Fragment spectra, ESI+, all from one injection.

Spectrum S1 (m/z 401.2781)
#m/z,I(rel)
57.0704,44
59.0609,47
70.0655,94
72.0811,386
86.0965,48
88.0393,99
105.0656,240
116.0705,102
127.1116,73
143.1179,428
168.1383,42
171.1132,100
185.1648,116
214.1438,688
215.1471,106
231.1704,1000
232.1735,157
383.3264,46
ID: Small ions: 116.0705 C5H10NO2+, 88.0393 C3H6NO2+, 72.0811 C4H10N+, 70.0655 C4H8N+. Candidate ion formulas, none certain: C24H37N2O3+, score 0.24. Retention time: 3.2 min.

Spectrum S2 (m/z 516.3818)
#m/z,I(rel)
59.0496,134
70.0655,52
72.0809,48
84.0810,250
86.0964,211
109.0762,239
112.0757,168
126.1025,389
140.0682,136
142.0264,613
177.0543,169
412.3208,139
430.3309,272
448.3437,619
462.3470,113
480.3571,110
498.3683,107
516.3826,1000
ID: Small ions: 109.0762 C6H9N2+, 86.0964 C5H12N+, 84.0810 C5H10N+, 72.0809 C4H10N+, 70.0655 C4H8N+, 59.0496 C3H7O+. Candidate ion formulas, none certain: C30H50N3O4+, score 0.11. Retention time: 3.5 min.

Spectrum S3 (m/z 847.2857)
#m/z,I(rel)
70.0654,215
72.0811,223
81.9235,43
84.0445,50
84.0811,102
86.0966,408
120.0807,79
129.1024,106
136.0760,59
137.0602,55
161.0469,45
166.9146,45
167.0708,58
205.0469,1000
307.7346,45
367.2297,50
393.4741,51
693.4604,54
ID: Small ions: 120.0807 C8H10N+, 86.0966 C5H12N+, 84.0811 C5H10N+, 72.0811 C4H10N+, 70.0654 C4H8N+. Retention time: 3.6 min.

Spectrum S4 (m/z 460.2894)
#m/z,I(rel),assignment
70.0654,93,C4H8N+
81.0700,150,C6H9+
84.0444,428,C4H6NO+
84.0808,154,C5H10N+
86.0965,169,C5H12N+
93.0699,199,C7H9+
95.0855,177,C7H11+
102.0548,164,C4H8NO2+
109.1012,158,C8H13+
116.0706,192,C5H10NO2+
121.1011,85,C9H13+
130.0499,1000,C5H8NO3+
135.1169,96,C10H15+
148.0604,752,C5H10NO4+
159.1168,87,C12H15+
228.0480,316,
229.0510,301,C13H9O4+
316.0815,317,
ID: Tentative composition C23H42NO8+. Estimated probability 0.54. Retention time: 3.6 min.

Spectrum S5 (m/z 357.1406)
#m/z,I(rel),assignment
70.0656,510,C4H8N+
72.0809,327,C4H10N+
81.0701,207,C6H9+
86.0965,682,C5H12N+
90.9768,227,
95.0491,217,C6H7O+
95.0854,223,C7H11+
107.0852,235,C8H11+
116.0707,196,C5H10NO2+
123.1166,223,C9H15+
168.1384,241,C10H18NO+
196.1327,363,C11H18NO2+
213.1276,916,C15H17O+
231.1379,636,C15H19O2+
281.1254,332,C15H18N2NaO2+ (C2H4O3 lost)
325.1161,1000,C16H18N2NaO4+ (CH4O lost)
326.1177,226,
357.1402,289,C17H22N2NaO5+ (precursor)
ID: Ion C17H22N2NaO5+, likely [M+Na]+ of C17H22N2O5; structure open. Another ion of the same compound would help confirm this. Estimated probability 0.75. Retention time: 3.0 min.

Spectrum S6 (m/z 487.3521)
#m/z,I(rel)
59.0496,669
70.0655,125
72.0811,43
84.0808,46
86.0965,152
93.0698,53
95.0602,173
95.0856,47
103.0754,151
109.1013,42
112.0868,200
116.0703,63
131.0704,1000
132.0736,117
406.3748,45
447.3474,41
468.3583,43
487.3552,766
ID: Small ions: 116.0703 C5H10NO2+, 95.0602 C5H7N2+, 93.0698 C7H9+, 86.0965 C5H12N+, 70.0655 C4H8N+, 59.0496 C3H7O+. Candidate ion formulas, none certain: C29H47N2O4+, score 0.20. Retention time: 3.4 min.

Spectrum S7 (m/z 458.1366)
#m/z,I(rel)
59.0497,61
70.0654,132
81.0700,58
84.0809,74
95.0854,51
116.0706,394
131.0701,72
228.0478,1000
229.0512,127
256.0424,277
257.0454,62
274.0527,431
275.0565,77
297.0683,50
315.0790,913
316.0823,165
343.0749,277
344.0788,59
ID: Small ions: 116.0706 C5H10NO2+, 95.0854 C7H11+, 84.0809 C5H10N+, 81.0700 C6H9+, 70.0654 C4H8N+, 59.0497 C3H7O+. Candidate ion formulas, none certain: C22H24N3O6S+, score 0.21. Retention time: 3.6 min.

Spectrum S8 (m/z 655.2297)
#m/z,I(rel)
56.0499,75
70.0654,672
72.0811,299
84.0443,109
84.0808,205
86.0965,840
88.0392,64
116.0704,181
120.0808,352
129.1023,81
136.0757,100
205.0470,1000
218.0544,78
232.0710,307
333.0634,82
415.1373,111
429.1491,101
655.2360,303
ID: Small ions: 120.0808 C8H10N+, 116.0704 C5H10NO2+, 88.0392 C3H6NO2+, 86.0965 C5H12N+, 84.0808 C5H10N+, 84.0443 C4H6NO+, 72.0811 C4H10N+, 70.0654 C4H8N+, 56.0499 C3H6N+. Candidate ion formulas, none certain: C24H39N4O17+, score 0.13. Retention time: 3.1 min.

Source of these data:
Source: Mus musculus
Mass spectrometer: Q Exactive
This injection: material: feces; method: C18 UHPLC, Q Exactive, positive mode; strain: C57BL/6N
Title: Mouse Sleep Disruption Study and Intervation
